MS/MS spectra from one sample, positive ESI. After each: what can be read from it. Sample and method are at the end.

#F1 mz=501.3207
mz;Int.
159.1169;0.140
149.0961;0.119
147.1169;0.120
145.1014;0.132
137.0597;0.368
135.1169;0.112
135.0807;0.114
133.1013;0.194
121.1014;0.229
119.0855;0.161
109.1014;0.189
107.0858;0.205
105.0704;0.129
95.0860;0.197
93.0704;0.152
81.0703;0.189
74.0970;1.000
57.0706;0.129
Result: Ion formula C30H45O6+; adduct and structure open. RT = 6.1 min.
Peaks:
- m/z 137.0597 C8H9O2+
- m/z 135.0807 C9H11O+
- m/z 119.0855 C9H11+
- m/z 109.1014 C8H13+
- m/z 107.0858 C8H11+
- m/z 105.0704 C8H9+
- m/z 95.0860 C7H11+
- m/z 93.0704 C7H9+
- m/z 81.0703 C6H9+
- m/z 57.0706 C4H9+

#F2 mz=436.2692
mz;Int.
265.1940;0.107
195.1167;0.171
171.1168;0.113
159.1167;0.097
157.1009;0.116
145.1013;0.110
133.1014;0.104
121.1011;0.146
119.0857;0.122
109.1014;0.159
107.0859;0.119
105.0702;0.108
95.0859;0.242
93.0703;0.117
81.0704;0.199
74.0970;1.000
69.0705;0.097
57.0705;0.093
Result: Tentative composition C24H38NO6+. RT = 6.3 min.
Peaks:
- m/z 195.1167 C15H15+
- m/z 119.0857 C9H11+
- m/z 109.1014 C8H13+
- m/z 107.0859 C8H11+
- m/z 105.0702 C8H9+
- m/z 95.0859 C7H11+
- m/z 93.0703 C7H9+
- m/z 81.0704 C6H9+
- m/z 69.0705 C5H9+
- m/z 57.0705 C4H9+

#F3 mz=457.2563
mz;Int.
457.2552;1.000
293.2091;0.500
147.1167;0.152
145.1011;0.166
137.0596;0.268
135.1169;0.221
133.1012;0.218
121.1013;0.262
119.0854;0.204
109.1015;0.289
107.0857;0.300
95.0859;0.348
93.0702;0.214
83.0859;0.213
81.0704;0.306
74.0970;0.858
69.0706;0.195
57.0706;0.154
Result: Likely formula C25H38O6 ([M+Na]+, ion C25H38NaO6+). RT = 6.6 min.
Peaks:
- m/z 457.2552 C25H38NaO6+ precursor
- m/z 293.2091 C16H30NaO3+ loss of C9H8O3
- m/z 137.0596 C8H9O2+
- m/z 119.0854 C9H11+
- m/z 109.1015 C8H13+
- m/z 107.0857 C8H11+
- m/z 95.0859 C7H11+
- m/z 93.0702 C7H9+
- m/z 83.0859 C6H11+
- m/z 81.0704 C6H9+
- m/z 69.0706 C5H9+
- m/z 57.0706 C4H9+

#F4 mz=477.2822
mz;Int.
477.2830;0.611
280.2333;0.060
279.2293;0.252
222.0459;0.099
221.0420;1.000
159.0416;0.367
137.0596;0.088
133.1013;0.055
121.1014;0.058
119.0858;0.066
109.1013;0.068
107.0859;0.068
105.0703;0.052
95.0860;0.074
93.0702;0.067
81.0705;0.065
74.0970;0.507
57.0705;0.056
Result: Tentative composition C25H42NaO7+. This ion alone may not settle the call. RT = 6.3 min.
Peaks:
- m/z 477.2830 C25H42NaO7+ precursor
- m/z 279.2293 C16H32NaO2+ loss of C9H10O5
- m/z 221.0420 C9H10NaO5+
- m/z 159.0416 C8H8NaO2+
- m/z 137.0596 C8H9O2+
- m/z 119.0858 C9H11+
- m/z 109.1013 C8H13+
- m/z 107.0859 C8H11+
- m/z 105.0703 C8H9+
- m/z 95.0860 C7H11+
- m/z 93.0702 C7H9+
- m/z 81.0705 C6H9+
- m/z 57.0705 C4H9+

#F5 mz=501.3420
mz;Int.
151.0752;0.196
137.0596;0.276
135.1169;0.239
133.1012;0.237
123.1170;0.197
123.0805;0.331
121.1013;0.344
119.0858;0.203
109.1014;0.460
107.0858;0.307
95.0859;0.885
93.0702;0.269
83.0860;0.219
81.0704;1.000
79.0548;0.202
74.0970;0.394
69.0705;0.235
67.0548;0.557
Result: By mass alone: 123.0805 C8H11O+, 119.0858 C9H11+, 109.1014 C8H13+, 107.0858 C8H11+, 95.0859 C7H11+, 93.0702 C7H9+, 83.0860 C6H11+, 81.0704 C6H9+, 79.0548 C6H7+, 74.0970 C4H12N+. RT = 6.4 min

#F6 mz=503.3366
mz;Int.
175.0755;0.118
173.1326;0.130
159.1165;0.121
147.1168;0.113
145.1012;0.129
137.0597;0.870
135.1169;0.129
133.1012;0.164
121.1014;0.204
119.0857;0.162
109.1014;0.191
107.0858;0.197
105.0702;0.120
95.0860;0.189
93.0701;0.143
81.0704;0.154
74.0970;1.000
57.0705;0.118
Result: Ion formula C30H47O6+; adduct and structure open. RT = 6.3 min.
Peaks:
- m/z 175.0755 C11H11O2+
- m/z 137.0597 C8H9O2+
- m/z 119.0857 C9H11+
- m/z 109.1014 C8H13+
- m/z 107.0858 C8H11+
- m/z 105.0702 C8H9+
- m/z 95.0860 C7H11+
- m/z 93.0701 C7H9+
- m/z 81.0704 C6H9+
- m/z 57.0705 C4H9+

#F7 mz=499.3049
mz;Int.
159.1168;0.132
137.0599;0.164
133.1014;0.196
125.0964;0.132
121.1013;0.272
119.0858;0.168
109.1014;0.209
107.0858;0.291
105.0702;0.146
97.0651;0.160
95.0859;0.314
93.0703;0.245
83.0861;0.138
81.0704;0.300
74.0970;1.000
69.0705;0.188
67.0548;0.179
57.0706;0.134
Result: Tentative composition C30H43O6+. RT = 6.3 min.
Peaks:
- m/z 137.0599 C8H9O2+
- m/z 125.0964 C8H13O+
- m/z 119.0858 C9H11+
- m/z 109.1014 C8H13+
- m/z 107.0858 C8H11+
- m/z 105.0702 C8H9+
- m/z 97.0651 C6H9O+
- m/z 95.0859 C7H11+
- m/z 93.0703 C7H9+
- m/z 83.0861 C6H11+
- m/z 81.0704 C6H9+
- m/z 69.0705 C5H9+
- m/z 67.0548 C5H7+
- m/z 57.0706 C4H9+

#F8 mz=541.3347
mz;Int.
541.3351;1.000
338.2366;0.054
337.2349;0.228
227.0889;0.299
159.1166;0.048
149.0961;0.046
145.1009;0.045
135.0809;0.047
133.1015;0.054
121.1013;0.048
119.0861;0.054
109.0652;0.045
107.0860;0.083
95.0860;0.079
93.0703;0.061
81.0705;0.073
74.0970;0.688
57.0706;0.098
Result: By mass alone: 135.0809 C9H11O+, 119.0861 C9H11+, 109.0652 C7H9O+, 107.0860 C8H11+, 95.0860 C7H11+, 93.0703 C7H9+. RT = 6.4 min

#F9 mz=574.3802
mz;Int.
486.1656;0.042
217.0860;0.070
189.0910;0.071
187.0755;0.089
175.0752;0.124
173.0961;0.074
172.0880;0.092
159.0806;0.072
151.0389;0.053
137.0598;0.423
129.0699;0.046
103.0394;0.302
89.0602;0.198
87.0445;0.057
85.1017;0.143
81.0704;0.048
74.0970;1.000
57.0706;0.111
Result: Tentative composition C26H56NO12+. A better scan would help confirm this. RT = 6.2 min.
Peaks:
- m/z 217.0860 C13H13O3+
- m/z 189.0910 C12H13O2+
- m/z 187.0755 C12H11O2+
- m/z 175.0752 C11H11O2+
- m/z 173.0961 C12H13O+
- m/z 159.0806 C11H11O+
- m/z 151.0389 C8H7O3+
- m/z 137.0598 C8H9O2+
- m/z 129.0699 C10H9+
- m/z 103.0394 C4H7O3+
- m/z 89.0602 C4H9O2+
- m/z 87.0445 C4H7O2+
- m/z 85.1017 C6H13+
- m/z 81.0704 C6H9+
- m/z 57.0706 C4H9+

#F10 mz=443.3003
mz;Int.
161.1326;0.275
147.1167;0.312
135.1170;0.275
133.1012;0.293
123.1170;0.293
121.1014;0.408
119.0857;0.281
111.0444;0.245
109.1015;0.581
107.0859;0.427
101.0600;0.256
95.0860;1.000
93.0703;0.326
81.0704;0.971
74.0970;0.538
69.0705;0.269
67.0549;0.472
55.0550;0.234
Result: By mass alone: 161.1326 C12H17+, 119.0857 C9H11+, 111.0444 C6H7O2+, 109.1015 C8H13+, 107.0859 C8H11+, 101.0600 C5H9O2+, 95.0860 C7H11+, 93.0703 C7H9+, 81.0704 C6H9+. RT = 6.4 min

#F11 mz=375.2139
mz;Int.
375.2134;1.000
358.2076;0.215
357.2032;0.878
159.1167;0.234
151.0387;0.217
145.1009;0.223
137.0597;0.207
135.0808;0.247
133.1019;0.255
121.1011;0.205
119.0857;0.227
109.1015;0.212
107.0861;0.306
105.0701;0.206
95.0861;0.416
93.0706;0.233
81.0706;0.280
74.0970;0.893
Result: Likely formula C20H32O5 ([M+Na]+, ion C20H32NaO5+). RT = 6.3 min.
Peaks:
- m/z 375.2134 C20H32NaO5+ precursor
- m/z 357.2032 C20H30NaO4+ loss of H2O
- m/z 151.0387 C8H7O3+
- m/z 137.0597 C8H9O2+
- m/z 135.0808 C9H11O+
- m/z 119.0857 C9H11+
- m/z 109.1015 C8H13+
- m/z 107.0861 C8H11+
- m/z 105.0701 C8H9+
- m/z 95.0861 C7H11+
- m/z 93.0706 C7H9+
- m/z 81.0706 C6H9+

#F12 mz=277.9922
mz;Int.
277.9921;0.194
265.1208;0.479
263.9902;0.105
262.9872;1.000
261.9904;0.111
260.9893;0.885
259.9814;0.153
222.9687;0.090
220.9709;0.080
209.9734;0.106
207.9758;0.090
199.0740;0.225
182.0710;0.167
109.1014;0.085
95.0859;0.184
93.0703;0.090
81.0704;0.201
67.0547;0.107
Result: Likely formula C11H8BrN3O ([M+H]+, ion C11H9BrN3O+). RT = 6.5 min

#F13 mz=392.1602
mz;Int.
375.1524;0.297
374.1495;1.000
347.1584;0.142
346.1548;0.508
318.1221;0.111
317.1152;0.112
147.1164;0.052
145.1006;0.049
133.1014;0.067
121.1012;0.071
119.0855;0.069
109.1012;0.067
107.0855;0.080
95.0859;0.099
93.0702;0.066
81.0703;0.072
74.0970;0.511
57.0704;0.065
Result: Losses from the precursor: H2O to 374.1495, CH2O2 to 346.1548. By mass alone: 119.0855 C9H11+, 109.1012 C8H13+, 107.0855 C8H11+, 95.0859 C7H11+, 93.0702 C7H9+, 81.0703 C6H9+. RT = 6.2 min

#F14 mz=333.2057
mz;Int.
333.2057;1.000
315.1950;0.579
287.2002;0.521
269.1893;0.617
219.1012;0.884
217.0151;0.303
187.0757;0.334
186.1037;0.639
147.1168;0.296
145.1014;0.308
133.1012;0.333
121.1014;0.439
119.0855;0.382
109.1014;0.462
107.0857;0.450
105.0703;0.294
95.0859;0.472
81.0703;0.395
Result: Likely formula C20H28O4 ([M+H]+, ion C20H29O4+). RT = 6.5 min.
Peaks:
- m/z 333.2057 C20H29O4+ precursor
- m/z 315.1950 C20H27O3+ loss of H2O
- m/z 287.2002 C19H27O2+ loss of CH2O2
- m/z 269.1893 C19H25O+ loss of CH2O2 + H2O
- m/z 219.1012 C13H15O3+ loss of C7H14O
- m/z 187.0757 C12H11O2+ loss of C8H18O2
- m/z 186.1037 C13H14O+•
- m/z 119.0855 C9H11+
- m/z 109.1014 C8H13+
- m/z 107.0857 C8H11+
- m/z 105.0703 C8H9+
- m/z 95.0859 C7H11+
- m/z 81.0703 C6H9+
Candidates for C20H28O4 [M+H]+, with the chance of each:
- CC(C)(O)c1ccc2c(c1)C(O)CC1C(C)(C(=O)O)CCCC21C (0.22)
- not listed (0.78)

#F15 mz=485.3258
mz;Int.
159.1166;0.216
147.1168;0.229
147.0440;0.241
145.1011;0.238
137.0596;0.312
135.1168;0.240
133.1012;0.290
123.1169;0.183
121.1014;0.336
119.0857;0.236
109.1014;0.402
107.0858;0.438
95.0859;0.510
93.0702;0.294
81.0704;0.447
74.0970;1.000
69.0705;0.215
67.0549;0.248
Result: Ion formula C30H45O5+; adduct and structure open. RT = 6.4 min.
Peaks:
- m/z 147.0440 C9H7O2+
- m/z 137.0596 C8H9O2+
- m/z 119.0857 C9H11+
- m/z 109.1014 C8H13+
- m/z 107.0858 C8H11+
- m/z 95.0859 C7H11+
- m/z 93.0702 C7H9+
- m/z 81.0704 C6H9+
- m/z 69.0705 C5H9+
- m/z 67.0549 C5H7+

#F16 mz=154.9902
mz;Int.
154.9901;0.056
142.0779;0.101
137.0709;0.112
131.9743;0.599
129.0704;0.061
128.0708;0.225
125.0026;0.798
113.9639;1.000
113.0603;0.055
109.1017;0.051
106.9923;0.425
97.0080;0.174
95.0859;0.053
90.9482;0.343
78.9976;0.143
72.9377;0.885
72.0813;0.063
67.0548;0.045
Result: Likely iron adduct ion: FeC4H7N2O+. RT = 6.1 min

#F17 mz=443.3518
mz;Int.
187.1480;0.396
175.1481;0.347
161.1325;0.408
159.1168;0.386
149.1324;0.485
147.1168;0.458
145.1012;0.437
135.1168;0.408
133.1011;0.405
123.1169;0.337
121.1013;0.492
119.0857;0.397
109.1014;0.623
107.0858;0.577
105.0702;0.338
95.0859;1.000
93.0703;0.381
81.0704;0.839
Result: Likely formula C29H46O3 ([M+H]+, ion C29H47O3+). RT = 6.4 min.
Peaks:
- m/z 187.1480 C14H19+
- m/z 175.1481 C13H19+
- m/z 161.1325 C12H17+
- m/z 149.1324 C11H17+
- m/z 119.0857 C9H11+
- m/z 109.1014 C8H13+
- m/z 107.0858 C8H11+
- m/z 105.0702 C8H9+
- m/z 95.0859 C7H11+
- m/z 93.0703 C7H9+
- m/z 81.0704 C6H9+
Candidates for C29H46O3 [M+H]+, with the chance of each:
- C=C(C)C1CCC2(C)CCC3(C)C(CCC4C5(C)C(O)OC(=O)C(C)(C)C5CCC43C)C12 (0.08)
- CC1(C)CCC23CCC4C5(C)CCC6C(C)(C)C(O)CCC6(C)C5CCC4(OC2=O)C3C1 (0.03)
- not listed (0.89)

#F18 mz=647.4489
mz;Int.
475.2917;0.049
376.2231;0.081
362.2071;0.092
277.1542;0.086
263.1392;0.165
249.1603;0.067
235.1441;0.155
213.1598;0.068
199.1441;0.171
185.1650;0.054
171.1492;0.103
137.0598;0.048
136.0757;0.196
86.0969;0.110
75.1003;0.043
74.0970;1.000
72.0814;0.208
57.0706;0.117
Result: By mass alone: 171.1492 C9H19N2O+, 136.0757 C8H10NO+, 86.0969 C5H12N+. RT = 6.3 min

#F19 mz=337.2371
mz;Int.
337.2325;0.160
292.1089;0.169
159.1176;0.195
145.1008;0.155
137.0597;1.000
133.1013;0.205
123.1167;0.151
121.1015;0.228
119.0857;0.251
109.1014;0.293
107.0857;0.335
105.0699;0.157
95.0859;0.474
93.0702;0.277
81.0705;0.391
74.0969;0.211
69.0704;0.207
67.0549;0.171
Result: Likely formula C20H32O4 ([M+H]+, ion C20H33O4+). RT = 6.3 min.
Peaks:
- m/z 137.0597 C8H9O2+
- m/z 119.0857 C9H11+
- m/z 109.1014 C8H13+
- m/z 107.0857 C8H11+
- m/z 105.0699 C8H9+
- m/z 95.0859 C7H11+
- m/z 93.0702 C7H9+
- m/z 81.0705 C6H9+
- m/z 69.0704 C5H9+
- m/z 67.0549 C5H7+

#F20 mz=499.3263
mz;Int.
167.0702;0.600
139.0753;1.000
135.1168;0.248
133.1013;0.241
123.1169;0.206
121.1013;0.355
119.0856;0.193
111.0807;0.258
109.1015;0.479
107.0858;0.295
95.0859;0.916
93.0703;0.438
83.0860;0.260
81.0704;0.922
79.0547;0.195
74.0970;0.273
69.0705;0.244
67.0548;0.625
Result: Likely formula C27H46O8 ([M+H]+, ion C27H47O8+). RT = 6.5 min.
Peaks:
- m/z 167.0702 C9H11O3+
- m/z 139.0753 C8H11O2+
- m/z 119.0856 C9H11+
- m/z 111.0807 C7H11O+
- m/z 109.1015 C8H13+
- m/z 107.0858 C8H11+
- m/z 95.0859 C7H11+
- m/z 93.0703 C7H9+
- m/z 83.0860 C6H11+
- m/z 81.0704 C6H9+
- m/z 79.0547 C6H7+
- m/z 69.0705 C5H9+
- m/z 67.0548 C5H7+

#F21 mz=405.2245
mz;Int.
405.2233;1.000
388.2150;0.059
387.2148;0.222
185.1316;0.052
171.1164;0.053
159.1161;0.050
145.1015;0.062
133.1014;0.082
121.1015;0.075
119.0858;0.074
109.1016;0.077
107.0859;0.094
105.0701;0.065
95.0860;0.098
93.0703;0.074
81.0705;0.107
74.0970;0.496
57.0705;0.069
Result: Ion formula C21H34NaO6+; adduct and structure open. This ion alone may not settle the call. RT = 6.2 min.
Peaks:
- m/z 405.2233 C21H34NaO6+ precursor
- m/z 387.2148 C21H32NaO5+ loss of H2O
- m/z 119.0858 C9H11+
- m/z 109.1016 C8H13+
- m/z 107.0859 C8H11+
- m/z 105.0701 C8H9+
- m/z 95.0860 C7H11+
- m/z 93.0703 C7H9+
- m/z 81.0705 C6H9+
- m/z 57.0705 C4H9+

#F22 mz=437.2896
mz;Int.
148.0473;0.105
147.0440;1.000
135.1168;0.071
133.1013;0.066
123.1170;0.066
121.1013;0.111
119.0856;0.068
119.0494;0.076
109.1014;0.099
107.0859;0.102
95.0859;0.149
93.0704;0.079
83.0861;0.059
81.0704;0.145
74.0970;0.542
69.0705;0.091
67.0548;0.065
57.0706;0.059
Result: Likely formula C25H40O6 ([M+H]+, ion C25H41O6+). RT = 6.5 min.
Peaks:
- m/z 147.0440 C9H7O2+
- m/z 119.0856 C9H11+
- m/z 119.0494 C8H7O+
- m/z 109.1014 C8H13+
- m/z 107.0859 C8H11+
- m/z 95.0859 C7H11+
- m/z 93.0704 C7H9+
- m/z 83.0861 C6H11+
- m/z 81.0704 C6H9+
- m/z 69.0705 C5H9+
- m/z 67.0548 C5H7+
- m/z 57.0706 C4H9+

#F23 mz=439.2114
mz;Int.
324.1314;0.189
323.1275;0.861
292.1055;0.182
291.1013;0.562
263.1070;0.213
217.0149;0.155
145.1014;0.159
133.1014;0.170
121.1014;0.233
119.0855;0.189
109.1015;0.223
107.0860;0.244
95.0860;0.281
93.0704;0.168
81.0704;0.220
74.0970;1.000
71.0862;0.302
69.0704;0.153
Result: Likely formula C26H30O6 ([M+H]+, ion C26H31O6+). RT = 6.3 min.
Peaks:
- m/z 323.1275 C20H19O4+ loss of C6H12O2
- m/z 291.1013 C19H15O3+ loss of C7H16O3
- m/z 263.1070 C18H15O2+ loss of C8H16O4
- m/z 119.0855 C9H11+
- m/z 109.1015 C8H13+
- m/z 107.0860 C8H11+
- m/z 95.0860 C7H11+
- m/z 93.0704 C7H9+
- m/z 81.0704 C6H9+
- m/z 71.0862 C5H11+
- m/z 69.0704 C5H9+

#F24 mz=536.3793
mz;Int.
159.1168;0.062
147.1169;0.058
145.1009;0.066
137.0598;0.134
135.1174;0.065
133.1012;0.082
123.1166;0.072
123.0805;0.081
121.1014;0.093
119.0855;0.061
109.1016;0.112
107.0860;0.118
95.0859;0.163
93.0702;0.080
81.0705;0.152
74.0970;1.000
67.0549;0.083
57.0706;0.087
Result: By mass alone: 137.0598 C8H9O2+, 123.0805 C8H11O+, 119.0855 C9H11+, 109.1016 C8H13+, 107.0860 C8H11+, 95.0859 C7H11+, 93.0702 C7H9+. RT = 6.4 min

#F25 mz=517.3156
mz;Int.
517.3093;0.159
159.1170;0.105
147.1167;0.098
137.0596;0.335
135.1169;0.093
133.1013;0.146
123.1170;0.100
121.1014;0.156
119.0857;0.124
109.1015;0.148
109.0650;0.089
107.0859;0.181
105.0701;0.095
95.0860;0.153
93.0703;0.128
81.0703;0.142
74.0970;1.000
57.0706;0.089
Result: Tentative composition C30H45O7+. RT = 6.5 min.
Peaks:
- m/z 137.0596 C8H9O2+
- m/z 119.0857 C9H11+
- m/z 109.1015 C8H13+
- m/z 109.0650 C7H9O+
- m/z 107.0859 C8H11+
- m/z 105.0701 C8H9+
- m/z 95.0860 C7H11+
- m/z 93.0703 C7H9+
- m/z 81.0703 C6H9+
- m/z 57.0706 C4H9+

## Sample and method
Source given for the study: environmental samples
Acquired on: Q Exactive HF
Preparation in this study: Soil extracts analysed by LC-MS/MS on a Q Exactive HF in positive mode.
Setting: forest
Method: positive mode LC-MS/MS, Q Exactive HF
Material: forest soil
Dataset: Tuebingen Forest Soil Meta-Metabolome
Tags: Soil, Meta-Metabolome
